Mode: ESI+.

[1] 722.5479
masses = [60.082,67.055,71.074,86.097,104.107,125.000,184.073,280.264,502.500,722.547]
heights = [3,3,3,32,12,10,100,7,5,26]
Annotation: Ion formula probably C42H77NO6P+. This ion alone may not settle the call. Retention time: 13.4 min.
Fragment ions: 722.547 C42H77NO6P+ (precursor); 502.500 C34H64NO+; 280.264 C18H34NO+; 184.073 C5H15NO4P+; 125.000 C2H6O4P+; 104.107 C5H14NO+; 86.097 C5H12N+

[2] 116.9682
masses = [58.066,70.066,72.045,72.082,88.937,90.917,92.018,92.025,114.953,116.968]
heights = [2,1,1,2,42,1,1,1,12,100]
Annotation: Reads as inorganic or metal-containing ion. Retention time: 13.4 min.

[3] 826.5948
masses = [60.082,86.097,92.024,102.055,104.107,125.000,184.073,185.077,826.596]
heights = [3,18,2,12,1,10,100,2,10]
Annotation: Likely formula C46H84NO9P ([M+H]+, ion C46H85NO9P+). Class: Glycerophospholipids. Retention time: 13.4 min.
Fragment ions: 826.596 C46H85NO9P+ (precursor); 184.073 C5H15NO4P+; 125.000 C2H6O4P+; 102.055 C4H8NO2+; 86.097 C5H12N+

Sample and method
Organism: Homo sapiens
Acquired on: Q-Exactive MS
Study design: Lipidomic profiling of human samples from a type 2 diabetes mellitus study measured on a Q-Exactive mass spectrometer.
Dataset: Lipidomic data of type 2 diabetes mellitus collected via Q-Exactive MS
